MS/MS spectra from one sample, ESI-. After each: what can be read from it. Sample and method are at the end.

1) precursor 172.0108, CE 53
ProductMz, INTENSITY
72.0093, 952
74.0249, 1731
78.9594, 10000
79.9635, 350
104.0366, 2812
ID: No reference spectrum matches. Formula: undetermined. The spectrum may be mixed. Observed at 724 s.

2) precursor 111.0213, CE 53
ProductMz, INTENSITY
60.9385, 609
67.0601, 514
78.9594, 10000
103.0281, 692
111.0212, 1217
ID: Reads as inorganic or metal-containing ion. Observed at 740 s.

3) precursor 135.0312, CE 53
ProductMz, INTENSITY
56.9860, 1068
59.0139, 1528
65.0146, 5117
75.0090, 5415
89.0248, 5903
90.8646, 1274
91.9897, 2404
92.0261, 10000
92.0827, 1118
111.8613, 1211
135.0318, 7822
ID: The ion is C5H3N4O-. The spectrum may be mixed. Observed at 743 s.

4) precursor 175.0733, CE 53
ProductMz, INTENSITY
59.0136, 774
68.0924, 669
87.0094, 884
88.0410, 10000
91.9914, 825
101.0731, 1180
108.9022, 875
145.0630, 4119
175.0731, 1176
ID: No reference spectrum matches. Formula: undetermined. Neutral losses: CH2O to 145.0630, C2H2O3 to 101.0731. Low-mass fragments fit 59.0136 C2H3O2-. Observed at 746 s.

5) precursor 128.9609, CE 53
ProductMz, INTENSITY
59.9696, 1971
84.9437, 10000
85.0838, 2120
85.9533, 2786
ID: Reads as inorganic or metal-containing ion. The spectrum may be mixed. Observed at 756 s.

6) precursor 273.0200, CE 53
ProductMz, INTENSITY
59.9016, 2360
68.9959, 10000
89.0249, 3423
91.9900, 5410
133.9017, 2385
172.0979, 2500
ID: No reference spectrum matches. Formula: undetermined. Low-mass fragments fit 89.0249 C3H5O3-. Observed at 763 s.

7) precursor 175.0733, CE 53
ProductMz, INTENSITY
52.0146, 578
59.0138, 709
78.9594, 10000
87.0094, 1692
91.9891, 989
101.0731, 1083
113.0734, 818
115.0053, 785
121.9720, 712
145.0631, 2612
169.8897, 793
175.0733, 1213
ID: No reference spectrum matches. Formula: undetermined. Neutral losses: CH2O to 145.0631, C2H2O3 to 101.0731. Low-mass fragments fit 59.0138 C2H3O2-. Observed at 775 s.

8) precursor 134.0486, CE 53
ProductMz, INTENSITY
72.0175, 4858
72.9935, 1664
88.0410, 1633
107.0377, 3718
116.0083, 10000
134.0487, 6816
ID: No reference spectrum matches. Formula: undetermined. Neutral losses: HCN to 107.0377. The spectrum may be mixed. Observed at 779 s.

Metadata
Sample origin: Mus musculus
Acquired on: Thermo Q Exactive Orbitrap
Study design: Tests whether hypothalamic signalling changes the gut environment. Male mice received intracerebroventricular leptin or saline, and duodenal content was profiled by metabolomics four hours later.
Sample: time: 4 h after injection; material: duodenum intestinal content; treatment: vehicle (saline); treatment group: Vehicle; chromatography: HILIC; Merck SeQuant ZIC-HILIC (150 x 2.1 mm, 5 µm)
Study: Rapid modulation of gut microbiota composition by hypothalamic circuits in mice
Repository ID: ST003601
